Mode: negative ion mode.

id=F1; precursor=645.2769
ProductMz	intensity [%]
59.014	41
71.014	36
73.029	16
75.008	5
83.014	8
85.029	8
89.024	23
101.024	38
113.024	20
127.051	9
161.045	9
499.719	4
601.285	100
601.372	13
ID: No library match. Formula: undetermined. Low-mass fragments fit 127.051 C5H7N2O2-, 113.024 C5H5O3-, 101.024 C4H5O3-, 89.024 C3H5O3-, 85.029 C4H5O2-, 83.014 C4H3O2-, 73.029 C3H5O2-, 71.014 C3H3O2-, 59.014 C2H3O2-. Possible markers: 113.024 (hexuronic acid or hexose fragment), 89.024 (lactate). Collision energy 27.5.

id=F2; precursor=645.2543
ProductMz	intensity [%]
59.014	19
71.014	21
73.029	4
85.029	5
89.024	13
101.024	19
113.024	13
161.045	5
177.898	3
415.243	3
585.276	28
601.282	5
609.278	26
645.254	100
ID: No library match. Formula: undetermined. Losses from the precursor: HCl to 609.278. Low-mass fragments fit 113.024 C5H5O3-, 101.024 C4H5O3-, 89.024 C3H5O3-, 85.029 C4H5O2-, 73.029 C3H5O2-, 71.014 C3H3O2-, 59.014 C2H3O2-. Possible markers: 113.024 (hexuronic acid or hexose fragment), 89.024 (lactate). Collision energy 27.5.

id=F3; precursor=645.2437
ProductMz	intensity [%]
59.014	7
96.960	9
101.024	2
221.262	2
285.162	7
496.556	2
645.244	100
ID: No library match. Formula: undetermined. Low-mass fragments fit 101.024 C4H5O3-, 59.014 C2H3O2-. Collision energy 27.5.

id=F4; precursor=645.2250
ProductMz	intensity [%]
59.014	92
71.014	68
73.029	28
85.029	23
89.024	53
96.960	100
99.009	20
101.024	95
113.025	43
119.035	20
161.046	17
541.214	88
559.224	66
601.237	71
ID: Tentative composition C25H41O19-. Collision energy 27.5.
Assigned peaks: 59.014 C2H3O2- | 71.014 C3H3O2- | 73.029 C3H5O2- | 85.029 C4H5O2- | 89.024 C3H5O3- | 99.009 C4H3O3- | 101.024 C4H5O3- | 113.025 C5H5O3- | 119.035 C4H7O4- | 161.046 C6H9O5- | 541.214 C22H37O15- | 559.224 C22H39O16- loss of C3H2O3 | 601.237 C24H41O17- loss of CO2

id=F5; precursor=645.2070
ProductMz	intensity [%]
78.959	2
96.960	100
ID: C26H45O12S3-; most likely C26H46O12S3 as [M-H]-. No structure assigned. Collision energy 27.5.
Possible structures for C26H46O12S3 [M-H]- (probability): CC(CCCCCOS(=O)(=O)O)C1CCC2C3C(OS(=O)(=O)O)CC4CC(OS(=O)(=O)O)CCC4(C)C3CCC12C, p=37% | CCC1C(OS(=O)(=O)O)C2C3CCC(C(C)CCCOS(=O)(=O)O)C3(C)CCC2C2(C)CCC(OS(=O)(=O)O)CC12, p=4% | other, p=59%
Assigned peaks: 96.960 HO4S-

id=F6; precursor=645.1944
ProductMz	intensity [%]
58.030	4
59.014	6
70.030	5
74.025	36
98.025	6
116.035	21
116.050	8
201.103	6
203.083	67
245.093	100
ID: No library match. Tentative formulas, best first: C30H33N2O14-, score 0.63. The first would be C30H34N2O14 as [M-H]-. Assuming C30H33N2O14-: peaks explained: 245.093 C13H13N2O3-, 203.083 C11H11N2O2-, 201.103 C12H13N2O-, 116.050 C8H6N-, 116.035 C4H6NO3-, 98.025 C4H4NO2-, 74.025 C2H4NO2-, 70.030 C3H4NO-, 59.014 C2H3O2-, 58.030 C2H4NO-. Collision energy 27.5.

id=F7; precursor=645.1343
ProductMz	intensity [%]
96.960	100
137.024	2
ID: Likely inorganic or metal-containing ion. Collision energy 27.5.

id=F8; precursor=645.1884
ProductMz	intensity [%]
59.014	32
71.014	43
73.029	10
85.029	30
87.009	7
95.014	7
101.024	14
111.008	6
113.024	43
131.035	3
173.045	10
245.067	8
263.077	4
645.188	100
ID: C24H37O20-; most likely C24H38O20 as [M-H]-. No structure assigned. Collision energy 27.5.
Assigned peaks: 59.014 C2H3O2- | 71.014 C3H3O2- | 73.029 C3H5O2- | 85.029 C4H5O2- | 87.009 C3H3O3- | 95.014 C5H3O2- | 101.024 C4H5O3- | 111.008 C5H3O3- | 113.024 C5H5O3- | 131.035 C5H7O4- | 173.045 C7H9O5- | 245.067 C10H13O7- | 263.077 C10H15O8- | 645.188 C24H37O20- precursor

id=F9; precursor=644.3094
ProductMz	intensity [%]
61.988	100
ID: Tentative composition C35H42N5O7-. Collision energy 27.5.

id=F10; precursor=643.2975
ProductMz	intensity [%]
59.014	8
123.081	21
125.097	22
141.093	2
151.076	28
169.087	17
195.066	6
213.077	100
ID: Tentative composition C31H47O14-. Collision energy 27.5.
Assigned peaks: 59.014 C2H3O2- | 123.081 C8H11O- | 125.097 C8H13O- | 151.076 C9H11O2- | 169.087 C9H13O3- | 195.066 C10H11O4- | 213.077 C10H13O5-

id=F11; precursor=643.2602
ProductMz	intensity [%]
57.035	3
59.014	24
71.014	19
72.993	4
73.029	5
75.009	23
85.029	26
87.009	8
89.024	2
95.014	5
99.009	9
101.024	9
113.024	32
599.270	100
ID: C30H43O15-; most likely C30H44O15 as [M-H]-. No structure assigned. Collision energy 27.5.
Assigned peaks: 59.014 C2H3O2- | 71.014 C3H3O2- | 73.029 C3H5O2- | 75.009 C2H3O3- | 85.029 C4H5O2- | 87.009 C3H3O3- | 95.014 C5H3O2- | 99.009 C4H3O3- | 101.024 C4H5O3- | 113.024 C5H5O3- | 599.270 C29H43O13- loss of CO2

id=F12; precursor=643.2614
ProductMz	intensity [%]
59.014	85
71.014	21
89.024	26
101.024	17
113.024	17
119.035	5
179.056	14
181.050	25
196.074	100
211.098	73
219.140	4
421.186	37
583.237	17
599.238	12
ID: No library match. Formula: undetermined. Low-mass fragments fit 113.024 C5H5O3-, 101.024 C4H5O3-, 89.024 C3H5O3-, 71.014 C3H3O2-, 59.014 C2H3O2-. Possible markers: 113.024 (hexuronic acid or hexose fragment), 89.024 (lactate). Collision energy 27.5.

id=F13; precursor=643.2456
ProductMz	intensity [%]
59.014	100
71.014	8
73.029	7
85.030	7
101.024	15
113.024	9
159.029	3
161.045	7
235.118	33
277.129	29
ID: Tentative composition C26H43O18-. Collision energy 27.5.
Assigned peaks: 59.014 C2H3O2- | 71.014 C3H3O2- | 73.029 C3H5O2- | 85.030 C4H5O2- | 101.024 C4H5O3- | 113.024 C5H5O3- | 161.045 C6H9O5- | 235.118 C10H19O6- | 277.129 C12H21O7-

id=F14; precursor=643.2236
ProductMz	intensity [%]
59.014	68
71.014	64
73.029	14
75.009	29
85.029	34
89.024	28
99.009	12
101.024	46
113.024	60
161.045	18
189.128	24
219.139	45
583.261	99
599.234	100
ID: Tentative composition C29H39O16-. Collision energy 27.5.
Assigned peaks: 59.014 C2H3O2- | 71.014 C3H3O2- | 73.029 C3H5O2- | 75.009 C2H3O3- | 85.029 C4H5O2- | 89.024 C3H5O3- | 99.009 C4H3O3- | 101.024 C4H5O3- | 113.024 C5H5O3- | 161.045 C6H9O5- | 189.128 C13H17O- | 219.139 C14H19O2- | 599.234 C28H39O14- loss of CO2

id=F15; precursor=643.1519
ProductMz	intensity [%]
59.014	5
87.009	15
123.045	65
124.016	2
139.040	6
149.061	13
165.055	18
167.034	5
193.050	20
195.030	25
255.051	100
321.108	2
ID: Tentative composition C27H31O18-. Collision energy 27.5.
Assigned peaks: 59.014 C2H3O2- | 87.009 C3H3O3- | 123.045 C7H7O2- | 139.040 C7H7O3- | 149.061 C9H9O2- | 165.055 C9H9O3- | 167.034 C8H7O4- | 193.050 C10H9O4- | 195.030 C9H7O5- | 255.051 C11H11O7-

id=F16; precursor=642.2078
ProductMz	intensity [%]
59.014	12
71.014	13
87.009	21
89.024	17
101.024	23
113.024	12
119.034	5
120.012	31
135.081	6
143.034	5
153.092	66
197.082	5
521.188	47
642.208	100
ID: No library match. Formula: undetermined. Low-mass fragments fit 113.024 C5H5O3-, 101.024 C4H5O3-, 89.024 C3H5O3-, 87.009 C3H3O3-, 71.014 C3H3O2-, 59.014 C2H3O2-. Possible markers: 113.024 (hexuronic acid or hexose fragment), 89.024 (lactate). Collision energy 27.5.

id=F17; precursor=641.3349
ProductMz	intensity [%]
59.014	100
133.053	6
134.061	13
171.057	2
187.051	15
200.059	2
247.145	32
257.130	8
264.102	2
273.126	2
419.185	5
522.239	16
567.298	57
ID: Tentative composition C37H45N4O6-. Collision energy 27.5.
Assigned peaks: 59.014 C2H3O2- | 134.061 C8H8NO- | 187.051 C10H7N2O2- | 247.145 C14H19N2O2- | 257.130 C15H17N2O2- | 522.239 C32H32N3O4- | 567.298 C34H39N4O4- loss of C3H6O2

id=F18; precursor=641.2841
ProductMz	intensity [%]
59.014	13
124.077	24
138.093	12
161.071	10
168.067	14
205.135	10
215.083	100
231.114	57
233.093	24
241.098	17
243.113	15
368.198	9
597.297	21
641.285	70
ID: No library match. Formula: undetermined. Low-mass fragments fit 168.067 C8H10NO3-, 138.093 C8H12NO-, 124.077 C7H10NO-, 59.014 C2H3O2-. Collision energy 27.5.

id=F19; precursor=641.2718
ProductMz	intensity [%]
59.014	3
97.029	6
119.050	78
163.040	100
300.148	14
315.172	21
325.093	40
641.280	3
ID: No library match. Tentative formulas, best first: C33H41N2O11-, score 0.34. Low-mass fragments fit 97.029 C5H5O2-. Collision energy 27.5.

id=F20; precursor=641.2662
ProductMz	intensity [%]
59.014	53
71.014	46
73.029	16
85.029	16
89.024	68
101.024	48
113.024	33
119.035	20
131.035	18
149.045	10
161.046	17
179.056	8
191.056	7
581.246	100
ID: Tentative composition C27H45O17-. Collision energy 27.5.
Assigned peaks: 59.014 C2H3O2- | 71.014 C3H3O2- | 73.029 C3H5O2- | 85.029 C4H5O2- | 89.024 C3H5O3- | 101.024 C4H5O3- | 113.024 C5H5O3- | 119.035 C4H7O4- | 131.035 C5H7O4- | 149.045 C5H9O5- | 161.046 C6H9O5- | 179.056 C6H11O6- | 191.056 C7H11O6- | 581.246 C25H41O15- loss of C2H4O2

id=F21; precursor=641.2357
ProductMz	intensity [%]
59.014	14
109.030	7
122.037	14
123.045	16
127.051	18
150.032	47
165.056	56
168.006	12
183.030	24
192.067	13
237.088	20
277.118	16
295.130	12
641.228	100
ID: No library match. Formula: undetermined. Low-mass fragments fit 127.051 C5H7N2O2-, 123.045 C7H7O2-, 109.030 C6H5O2-, 59.014 C2H3O2-. Collision energy 27.5.

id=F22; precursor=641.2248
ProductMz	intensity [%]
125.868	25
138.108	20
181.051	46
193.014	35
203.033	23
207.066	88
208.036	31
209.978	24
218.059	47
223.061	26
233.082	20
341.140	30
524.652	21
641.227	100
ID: Tentative composition C33H37O13-. Collision energy 27.5.
Assigned peaks: 181.051 C9H9O4- | 207.066 C11H11O4- | 218.059 C12H10O4-• | 223.061 C11H11O5- | 233.082 C13H13O4- | 341.140 C20H21O5- | 641.227 C33H37O13- precursor

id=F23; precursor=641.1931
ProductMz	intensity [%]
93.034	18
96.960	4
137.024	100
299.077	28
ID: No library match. Tentative formulas, best first: C25H37O19-, score 0.79. Assuming C25H37O19-: fragment formulas: 299.077 C13H15O8-, 137.024 C7H5O3-, 93.034 C6H5O-. Collision energy 27.5.

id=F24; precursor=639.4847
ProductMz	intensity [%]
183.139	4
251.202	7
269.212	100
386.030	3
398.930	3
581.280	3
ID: Tentative composition C37H67O8-. Collision energy 27.5.
Assigned peaks: 183.139 C11H19O2- | 251.202 C16H27O2- | 269.212 C16H29O3-

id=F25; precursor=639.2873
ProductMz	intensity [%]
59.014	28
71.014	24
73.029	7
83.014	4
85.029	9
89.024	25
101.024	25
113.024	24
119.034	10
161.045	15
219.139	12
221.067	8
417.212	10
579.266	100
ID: C28H47O16-; most likely C26H44O14 as [M+CH3COO]-. No structure assigned. Collision energy 27.5.
Assigned peaks: 59.014 C2H3O2- | 71.014 C3H3O2- | 73.029 C3H5O2- | 83.014 C4H3O2- | 85.029 C4H5O2- | 89.024 C3H5O3- | 101.024 C4H5O3- | 113.024 C5H5O3- | 119.034 C4H7O4- | 161.045 C6H9O5- | 219.139 C14H19O2- | 221.067 C8H13O7- | 579.266 C26H43O14- loss of C2H4O2

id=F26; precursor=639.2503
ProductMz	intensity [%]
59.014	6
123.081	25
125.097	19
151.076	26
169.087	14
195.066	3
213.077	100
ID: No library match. Formula: undetermined. Low-mass fragments fit 125.097 C8H13O-, 123.081 C8H11O-, 59.014 C2H3O2-. Collision energy 27.5.

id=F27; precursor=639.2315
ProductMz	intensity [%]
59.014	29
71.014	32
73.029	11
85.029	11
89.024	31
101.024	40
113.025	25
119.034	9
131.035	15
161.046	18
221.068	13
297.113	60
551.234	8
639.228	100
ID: Tentative composition C30H39O15-. Collision energy 27.5.
Assigned peaks: 59.014 C2H3O2- | 71.014 C3H3O2- | 73.029 C3H5O2- | 85.029 C4H5O2- | 89.024 C3H5O3- | 101.024 C4H5O3- | 113.025 C5H5O3- | 119.034 C4H7O4- | 131.035 C5H7O4- | 161.046 C6H9O5- | 221.068 C8H13O7- | 297.113 C18H17O4- | 639.228 C30H39O15- precursor

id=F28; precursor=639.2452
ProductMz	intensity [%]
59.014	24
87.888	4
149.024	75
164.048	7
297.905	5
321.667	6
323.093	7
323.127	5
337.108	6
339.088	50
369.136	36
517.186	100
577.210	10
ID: Tentative composition C34H39O12-. Collision energy 27.5.
Assigned peaks: 59.014 C2H3O2- | 149.024 C8H5O3- | 323.093 C19H15O5- | 339.088 C19H15O6- | 369.136 C21H21O6- | 517.186 C30H29O8- | 577.210 C32H33O10- loss of C2H6O2

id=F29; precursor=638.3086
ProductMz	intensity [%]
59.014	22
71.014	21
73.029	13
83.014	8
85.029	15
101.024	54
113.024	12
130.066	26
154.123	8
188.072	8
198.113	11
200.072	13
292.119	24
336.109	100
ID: Tentative composition C34H44N3O9-. Collision energy 27.5.
Assigned peaks: 59.014 C2H3O2- | 71.014 C3H3O2- | 73.029 C3H5O2- | 83.014 C4H3O2- | 85.029 C4H5O2- | 101.024 C4H5O3- | 113.024 C5H5O3- | 130.066 C9H8N- | 154.123 C9H16NO- | 188.072 C11H10NO2- | 198.113 C10H16NO3- | 200.072 C12H10NO2- | 292.119 C15H18NO5- | 336.109 C16H18NO7-

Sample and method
Species named by the depositors: Selaginella moellendorffii
Acquired on: Q Exactive
Title: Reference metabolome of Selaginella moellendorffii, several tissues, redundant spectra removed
